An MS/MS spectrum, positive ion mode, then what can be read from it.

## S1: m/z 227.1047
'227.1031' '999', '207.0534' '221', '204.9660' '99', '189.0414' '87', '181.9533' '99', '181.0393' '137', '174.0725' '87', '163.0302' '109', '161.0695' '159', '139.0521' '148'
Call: Unassigned. Observed at 0.7 min.

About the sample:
Species: Homo sapiens
Mass spectrometer: maXis
Sample: extract: 90% ethanol-water; material: feces (swab extract)
Project: AMG Veg 500 09222016
Keywords: fecal, American Gut, plant eaters
